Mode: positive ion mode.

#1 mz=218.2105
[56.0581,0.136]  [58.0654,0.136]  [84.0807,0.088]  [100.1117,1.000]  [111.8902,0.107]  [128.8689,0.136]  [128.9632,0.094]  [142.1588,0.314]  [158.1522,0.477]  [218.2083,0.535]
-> By mass alone: 142.1588 C9H20N+, 100.1117 C6H14N+, 58.0654 C3H8N+. No formula scored well. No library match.

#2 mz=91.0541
[41.0386,0.254] [C3H5+ loss of C4H2]  [45.9797,0.065]  [55.9337,0.087]  [62.9623,0.213]  [62.9821,0.372]  [65.0388,1.000] [C5H5+ loss of C2H2]  [72.9373,0.239]  [73.9264,0.094]  [73.9348,0.127]  [91.0539,0.323] [C7H7+ precursor]
-> Ion formula probably C7H7+. The call may need more than this one scan. (p = 0.83).

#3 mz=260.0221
[44.0491,0.057] [C2H6N+]  [58.9960,0.063]  [69.0343,0.060] [C4H5O+ loss of C5H5NO5S]  [84.9597,0.481]  [130.0658,0.073] [C9H8N+ loss of H2O6S]  [139.1095,0.101]  [168.0388,0.069]  [170.0267,1.000] [C7H8NO2S+ loss of C2H2O4]  [171.0310,0.083]  [214.0162,0.216] [C8H8NO4S+ loss of CH2O2]
-> Likely formula C9H9NO6S ([M+H]+, ion C9H10NO6S+). (p = 0.77).

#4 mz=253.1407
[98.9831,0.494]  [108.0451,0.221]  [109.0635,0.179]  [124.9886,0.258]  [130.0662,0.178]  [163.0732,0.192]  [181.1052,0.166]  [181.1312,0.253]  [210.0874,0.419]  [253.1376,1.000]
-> No formula scored well. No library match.

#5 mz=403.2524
[60.0444,0.109] [C2H6NO+]  [74.0585,0.148]  [86.0957,0.886] [C5H12N+]  [101.0705,0.141] [C4H9N2O+]  [105.0654,0.103] [C3H9N2O2+]  [129.1037,0.135]  [132.0993,0.098]  [187.1446,1.000] [C9H19N2O2+]  [189.1232,0.247] [C8H17N2O3+]  [215.1374,0.337]
-> Ion formula probably C18H35N4O6+. (p = 0.59).

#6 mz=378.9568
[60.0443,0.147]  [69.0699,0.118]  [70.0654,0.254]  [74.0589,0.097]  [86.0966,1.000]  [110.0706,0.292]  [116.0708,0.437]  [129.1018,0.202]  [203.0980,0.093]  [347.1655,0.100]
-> By mass alone: 129.1018 C6H13N2O+, 116.0708 C5H10NO2+, 110.0706 C5H8N3+, 86.0966 C5H12N+, 70.0654 C4H8N+, 69.0699 C5H9+, 60.0443 C2H6NO+. Commonly read as 110.0706 (histidine immonium), 86.0966 (leucine or isoleucine immonium), 70.0654 (proline immonium), though other structures fit. No formula scored well. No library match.

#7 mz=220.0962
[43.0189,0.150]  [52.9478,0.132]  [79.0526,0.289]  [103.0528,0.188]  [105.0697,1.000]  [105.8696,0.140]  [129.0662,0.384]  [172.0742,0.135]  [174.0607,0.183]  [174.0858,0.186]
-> Ion formula C12H14NO3+; adduct and structure open.

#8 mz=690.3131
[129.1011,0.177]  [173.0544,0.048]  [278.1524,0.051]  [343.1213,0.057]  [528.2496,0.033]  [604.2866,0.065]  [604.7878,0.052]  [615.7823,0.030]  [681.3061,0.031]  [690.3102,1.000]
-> No formula scored well. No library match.

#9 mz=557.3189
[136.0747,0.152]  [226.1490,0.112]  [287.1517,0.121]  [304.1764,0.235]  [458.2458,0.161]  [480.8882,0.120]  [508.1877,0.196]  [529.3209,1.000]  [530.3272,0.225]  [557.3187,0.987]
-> No formula scored well. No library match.

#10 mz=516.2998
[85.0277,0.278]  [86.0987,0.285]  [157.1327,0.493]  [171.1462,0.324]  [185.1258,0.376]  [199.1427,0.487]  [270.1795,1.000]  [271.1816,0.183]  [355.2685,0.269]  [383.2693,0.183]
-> By mass alone: 85.0277 C4H5O2+. No formula scored well. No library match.

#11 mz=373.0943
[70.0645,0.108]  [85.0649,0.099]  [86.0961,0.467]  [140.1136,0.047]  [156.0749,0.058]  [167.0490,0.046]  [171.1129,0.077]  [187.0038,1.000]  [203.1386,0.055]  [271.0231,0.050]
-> By mass alone: 171.1129 C8H15N2O2+, 86.0961 C5H12N+, 85.0649 C5H9O+, 70.0645 C4H8N+. Commonly read as 86.0961 (leucine or isoleucine immonium), though other structures fit. No formula scored well. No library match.

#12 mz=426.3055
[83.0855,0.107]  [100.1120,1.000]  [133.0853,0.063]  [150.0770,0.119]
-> Formula candidates: C20H44NO8+ 0.53. If C20H44NO8+: peaks explained: 133.0853 C6H13O3+, 83.0855 C6H11+. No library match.

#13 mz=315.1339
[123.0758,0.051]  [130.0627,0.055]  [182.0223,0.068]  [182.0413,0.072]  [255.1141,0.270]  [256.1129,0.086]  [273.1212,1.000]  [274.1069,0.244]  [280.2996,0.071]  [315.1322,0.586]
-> Likely formula C17H18N2O4 ([M+H]+, ion C17H19N2O4+).

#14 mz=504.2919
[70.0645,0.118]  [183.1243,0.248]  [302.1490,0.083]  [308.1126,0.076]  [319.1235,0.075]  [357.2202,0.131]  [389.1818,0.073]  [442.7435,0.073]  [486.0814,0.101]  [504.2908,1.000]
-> By mass alone: 70.0645 C4H8N+. Commonly read as 70.0645 (proline immonium), though other structures fit. No formula scored well. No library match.

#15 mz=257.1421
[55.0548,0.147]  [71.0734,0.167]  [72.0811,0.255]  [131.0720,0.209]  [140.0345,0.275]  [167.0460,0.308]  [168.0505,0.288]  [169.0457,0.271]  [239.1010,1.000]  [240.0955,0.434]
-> By mass alone: 72.0811 C4H10N+. No formula scored well. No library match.

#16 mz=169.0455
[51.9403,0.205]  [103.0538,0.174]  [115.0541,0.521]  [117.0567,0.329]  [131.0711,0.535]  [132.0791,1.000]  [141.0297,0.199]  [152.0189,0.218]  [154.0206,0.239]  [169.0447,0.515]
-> Neutral losses: NH3 to 152.0189. No formula scored well. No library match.

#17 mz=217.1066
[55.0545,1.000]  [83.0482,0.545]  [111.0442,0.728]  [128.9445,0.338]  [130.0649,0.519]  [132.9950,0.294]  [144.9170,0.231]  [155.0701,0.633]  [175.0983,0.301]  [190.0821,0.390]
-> Ion formula probably C10H17O5+.

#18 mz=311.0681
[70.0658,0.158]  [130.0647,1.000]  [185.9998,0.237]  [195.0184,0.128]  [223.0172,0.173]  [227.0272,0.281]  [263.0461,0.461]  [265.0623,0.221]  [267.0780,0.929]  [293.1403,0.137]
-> Neutral losses: CO2 to 267.0780, CH2O2 to 265.0623. By mass alone: 130.0647 C9H8N+. Commonly read as 130.0647 (indole methylene), though other structures fit. No formula scored well. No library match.

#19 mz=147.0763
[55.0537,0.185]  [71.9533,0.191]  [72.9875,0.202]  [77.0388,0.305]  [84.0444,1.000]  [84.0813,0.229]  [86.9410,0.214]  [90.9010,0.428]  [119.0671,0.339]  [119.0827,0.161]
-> Ion formula probably C5H11N2O3+. Much of the strong signal is not assigned to this ion.

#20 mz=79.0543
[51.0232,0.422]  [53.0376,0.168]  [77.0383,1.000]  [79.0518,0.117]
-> Ion formula probably C6H7+.

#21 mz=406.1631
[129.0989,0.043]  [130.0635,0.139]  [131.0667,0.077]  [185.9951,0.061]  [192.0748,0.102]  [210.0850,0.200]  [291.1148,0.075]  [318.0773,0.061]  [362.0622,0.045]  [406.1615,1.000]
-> No formula scored well. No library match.

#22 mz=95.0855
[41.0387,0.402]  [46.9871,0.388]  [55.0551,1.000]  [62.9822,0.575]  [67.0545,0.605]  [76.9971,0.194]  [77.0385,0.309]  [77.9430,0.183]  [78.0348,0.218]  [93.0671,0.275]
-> Ion formula probably C7H11+. The call may need more than this one scan. Much of the strong signal is not assigned to this ion.

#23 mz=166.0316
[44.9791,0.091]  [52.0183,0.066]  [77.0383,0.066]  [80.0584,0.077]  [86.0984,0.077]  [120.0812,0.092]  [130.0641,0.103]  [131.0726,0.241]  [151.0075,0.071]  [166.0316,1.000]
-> By mass alone: 77.0383 C6H5+, 52.0183 C3H2N+. No formula scored well. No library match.

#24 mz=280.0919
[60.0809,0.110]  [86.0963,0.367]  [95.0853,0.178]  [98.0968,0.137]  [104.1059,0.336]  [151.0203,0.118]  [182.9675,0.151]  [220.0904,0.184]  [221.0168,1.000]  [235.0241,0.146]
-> Ion formula C8H20NNaO6P+; adduct and structure open.

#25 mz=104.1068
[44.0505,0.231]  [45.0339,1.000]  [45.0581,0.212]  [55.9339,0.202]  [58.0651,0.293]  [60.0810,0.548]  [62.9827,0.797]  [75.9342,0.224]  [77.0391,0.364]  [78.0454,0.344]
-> Likely Choline, C[N+](C)(C)CCO (C5H14NO, [M]+).

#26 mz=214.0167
[69.0714,0.088]  [73.9355,0.073]  [86.0966,0.142]  [114.0927,0.104]  [130.0659,0.185]  [168.0114,0.204] [C7H6NO2S+ loss of CH2O2]  [169.9966,0.082]  [170.0273,1.000] [C7H8NO2S+ loss of CO2]  [187.1215,0.096]  [191.0152,0.090]
-> Likely formula C8H7NO4S ([M+H]+, ion C8H8NO4S+). (p = 0.83).

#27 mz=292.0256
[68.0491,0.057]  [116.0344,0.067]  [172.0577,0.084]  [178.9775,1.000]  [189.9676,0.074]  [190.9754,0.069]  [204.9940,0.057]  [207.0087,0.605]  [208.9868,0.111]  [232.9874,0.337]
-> By mass alone: 68.0491 C4H6N+. No formula scored well. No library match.

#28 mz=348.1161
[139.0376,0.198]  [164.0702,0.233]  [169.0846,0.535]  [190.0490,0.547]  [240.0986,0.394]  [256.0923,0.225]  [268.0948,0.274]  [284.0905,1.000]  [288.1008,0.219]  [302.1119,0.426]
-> No formula scored well. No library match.

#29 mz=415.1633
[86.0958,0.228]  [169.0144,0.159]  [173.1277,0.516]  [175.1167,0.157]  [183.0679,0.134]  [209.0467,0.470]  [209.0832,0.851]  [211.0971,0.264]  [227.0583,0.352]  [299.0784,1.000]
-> By mass alone: 86.0958 C5H12N+. Commonly read as 86.0958 (leucine or isoleucine immonium), though other structures fit. No formula scored well. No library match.

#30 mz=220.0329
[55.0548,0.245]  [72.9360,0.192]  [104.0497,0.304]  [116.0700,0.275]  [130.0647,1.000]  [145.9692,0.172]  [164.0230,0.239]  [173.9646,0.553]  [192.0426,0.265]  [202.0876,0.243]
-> No formula scored well. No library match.

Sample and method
Species: Homo sapiens
MS platform: 6545 Q-TOF LC/MS
Study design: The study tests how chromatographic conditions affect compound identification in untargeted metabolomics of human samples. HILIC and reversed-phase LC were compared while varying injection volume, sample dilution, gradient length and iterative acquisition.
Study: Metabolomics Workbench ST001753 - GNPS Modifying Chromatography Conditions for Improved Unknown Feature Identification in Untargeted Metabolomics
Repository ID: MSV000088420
